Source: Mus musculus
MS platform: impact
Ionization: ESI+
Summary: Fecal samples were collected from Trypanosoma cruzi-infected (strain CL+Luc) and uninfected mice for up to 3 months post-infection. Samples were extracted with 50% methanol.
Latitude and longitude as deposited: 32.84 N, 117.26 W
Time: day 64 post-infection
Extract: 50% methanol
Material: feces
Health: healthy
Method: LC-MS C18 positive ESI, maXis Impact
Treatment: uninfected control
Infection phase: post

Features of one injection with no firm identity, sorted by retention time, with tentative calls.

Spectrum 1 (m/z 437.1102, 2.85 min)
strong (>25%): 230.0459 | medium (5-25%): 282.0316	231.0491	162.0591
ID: No annotation.

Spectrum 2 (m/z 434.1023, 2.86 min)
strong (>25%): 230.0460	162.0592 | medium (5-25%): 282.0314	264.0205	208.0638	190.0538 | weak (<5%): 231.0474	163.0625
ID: Tentative formulas, best first: C19H20N3O7S+, score 0.20.

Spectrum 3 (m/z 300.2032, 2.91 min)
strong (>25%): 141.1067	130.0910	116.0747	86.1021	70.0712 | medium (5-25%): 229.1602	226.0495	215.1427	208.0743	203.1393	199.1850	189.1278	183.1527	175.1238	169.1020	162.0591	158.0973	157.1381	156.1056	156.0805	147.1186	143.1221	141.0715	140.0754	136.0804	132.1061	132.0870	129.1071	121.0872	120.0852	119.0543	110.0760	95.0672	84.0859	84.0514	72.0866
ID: Not annotated.

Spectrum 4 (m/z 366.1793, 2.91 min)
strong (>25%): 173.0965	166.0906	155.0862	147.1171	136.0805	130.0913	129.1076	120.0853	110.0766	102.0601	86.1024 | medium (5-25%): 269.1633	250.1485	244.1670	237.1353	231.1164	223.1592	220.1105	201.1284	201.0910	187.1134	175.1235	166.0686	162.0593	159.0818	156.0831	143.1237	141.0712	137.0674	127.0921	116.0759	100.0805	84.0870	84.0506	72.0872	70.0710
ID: Precursor loses C5H7NO3 to 237.1353.

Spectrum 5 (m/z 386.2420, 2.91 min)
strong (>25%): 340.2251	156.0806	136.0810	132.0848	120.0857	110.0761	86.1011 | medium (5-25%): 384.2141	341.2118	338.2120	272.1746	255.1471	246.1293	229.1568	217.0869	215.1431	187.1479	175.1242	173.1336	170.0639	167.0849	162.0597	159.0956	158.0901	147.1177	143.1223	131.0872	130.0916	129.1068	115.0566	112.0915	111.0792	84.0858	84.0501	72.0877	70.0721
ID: Tentative composition C17H32N5O5+. This ion alone may not settle the call.

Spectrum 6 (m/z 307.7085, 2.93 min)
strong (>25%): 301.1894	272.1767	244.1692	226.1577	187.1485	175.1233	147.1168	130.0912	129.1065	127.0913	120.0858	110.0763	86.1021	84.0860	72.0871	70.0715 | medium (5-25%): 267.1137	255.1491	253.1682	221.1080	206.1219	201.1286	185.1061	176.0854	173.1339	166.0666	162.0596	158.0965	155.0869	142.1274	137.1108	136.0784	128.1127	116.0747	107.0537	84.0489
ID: No confident match or formula.

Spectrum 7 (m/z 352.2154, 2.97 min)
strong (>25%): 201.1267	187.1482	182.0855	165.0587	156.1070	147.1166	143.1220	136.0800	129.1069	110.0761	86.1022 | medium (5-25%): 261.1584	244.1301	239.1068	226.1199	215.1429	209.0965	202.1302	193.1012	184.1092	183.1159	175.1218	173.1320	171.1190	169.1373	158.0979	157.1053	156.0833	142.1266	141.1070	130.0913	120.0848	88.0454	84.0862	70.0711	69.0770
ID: Unknown.

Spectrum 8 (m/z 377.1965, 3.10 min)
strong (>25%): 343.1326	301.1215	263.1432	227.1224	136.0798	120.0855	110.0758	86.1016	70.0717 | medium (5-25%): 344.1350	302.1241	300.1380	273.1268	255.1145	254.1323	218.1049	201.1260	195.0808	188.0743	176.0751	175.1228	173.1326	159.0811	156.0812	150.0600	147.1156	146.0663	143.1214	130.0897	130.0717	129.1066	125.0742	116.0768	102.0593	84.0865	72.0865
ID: Tentative composition C16H29N2O8+. This scan alone may not settle the call. Much of the strong signal is not assigned to this ion.

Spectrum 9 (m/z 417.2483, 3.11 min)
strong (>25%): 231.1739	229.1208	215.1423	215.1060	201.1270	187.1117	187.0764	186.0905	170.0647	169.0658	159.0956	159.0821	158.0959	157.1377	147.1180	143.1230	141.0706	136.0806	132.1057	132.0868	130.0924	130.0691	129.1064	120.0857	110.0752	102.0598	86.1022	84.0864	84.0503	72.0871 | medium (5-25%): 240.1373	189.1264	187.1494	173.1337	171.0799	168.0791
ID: No annotation.

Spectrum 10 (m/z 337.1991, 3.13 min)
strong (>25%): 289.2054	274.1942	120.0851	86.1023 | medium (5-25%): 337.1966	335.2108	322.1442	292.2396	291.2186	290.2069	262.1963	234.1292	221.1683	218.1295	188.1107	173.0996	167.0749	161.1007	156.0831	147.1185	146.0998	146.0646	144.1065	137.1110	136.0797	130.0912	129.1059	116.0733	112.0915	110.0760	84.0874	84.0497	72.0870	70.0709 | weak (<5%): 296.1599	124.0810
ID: Reads as calcium adduct ion (CaC14H35NO3S+). Confidence 0.59.

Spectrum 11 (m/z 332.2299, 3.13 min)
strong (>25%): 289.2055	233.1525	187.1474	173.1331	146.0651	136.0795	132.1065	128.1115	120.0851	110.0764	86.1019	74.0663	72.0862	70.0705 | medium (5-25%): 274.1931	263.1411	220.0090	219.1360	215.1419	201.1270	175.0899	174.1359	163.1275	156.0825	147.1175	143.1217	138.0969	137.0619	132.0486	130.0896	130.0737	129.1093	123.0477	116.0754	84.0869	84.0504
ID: No confident match or formula.

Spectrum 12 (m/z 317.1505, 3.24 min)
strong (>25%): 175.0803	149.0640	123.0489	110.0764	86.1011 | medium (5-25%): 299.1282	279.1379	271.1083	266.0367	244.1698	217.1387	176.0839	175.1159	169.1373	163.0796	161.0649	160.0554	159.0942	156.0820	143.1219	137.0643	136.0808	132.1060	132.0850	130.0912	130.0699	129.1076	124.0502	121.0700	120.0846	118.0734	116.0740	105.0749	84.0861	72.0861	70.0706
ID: Tentative composition C15H22N2NaO4+. This ion alone may not settle the call. Much of the strong signal is not assigned to this ion.

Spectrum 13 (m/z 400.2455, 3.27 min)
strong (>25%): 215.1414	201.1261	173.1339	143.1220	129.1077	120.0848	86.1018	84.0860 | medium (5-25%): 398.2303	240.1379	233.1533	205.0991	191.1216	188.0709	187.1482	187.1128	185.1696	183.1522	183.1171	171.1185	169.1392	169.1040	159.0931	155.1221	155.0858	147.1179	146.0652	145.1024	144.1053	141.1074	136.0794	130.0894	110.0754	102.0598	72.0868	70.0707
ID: Tentative composition C19H34N3O6+. This spectrum alone may not be enough to confirm it. Much of the strong signal is not assigned to this ion.

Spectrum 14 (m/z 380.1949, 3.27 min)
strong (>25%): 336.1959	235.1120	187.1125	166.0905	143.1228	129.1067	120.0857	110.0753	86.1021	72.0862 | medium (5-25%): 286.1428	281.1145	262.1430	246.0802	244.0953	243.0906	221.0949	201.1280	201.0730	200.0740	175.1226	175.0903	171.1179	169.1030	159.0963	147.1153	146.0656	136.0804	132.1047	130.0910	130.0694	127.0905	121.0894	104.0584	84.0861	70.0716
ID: No confident match or formula.

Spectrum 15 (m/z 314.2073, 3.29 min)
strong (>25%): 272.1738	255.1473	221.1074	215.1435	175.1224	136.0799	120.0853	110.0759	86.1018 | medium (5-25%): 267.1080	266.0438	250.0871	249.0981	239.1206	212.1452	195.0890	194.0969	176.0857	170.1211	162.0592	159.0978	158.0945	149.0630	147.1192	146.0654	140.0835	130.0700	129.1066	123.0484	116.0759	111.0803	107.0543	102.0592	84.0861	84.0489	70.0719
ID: Tentative composition C15H28N3O4+. This scan alone may not settle the call. Much of the strong signal is not assigned to this ion.

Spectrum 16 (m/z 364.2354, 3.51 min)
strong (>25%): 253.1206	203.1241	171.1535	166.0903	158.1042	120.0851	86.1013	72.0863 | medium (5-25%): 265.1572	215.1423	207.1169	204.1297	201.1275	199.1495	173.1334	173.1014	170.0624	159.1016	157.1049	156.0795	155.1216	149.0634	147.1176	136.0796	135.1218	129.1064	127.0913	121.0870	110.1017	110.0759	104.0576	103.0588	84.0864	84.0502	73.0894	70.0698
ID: Unassigned.
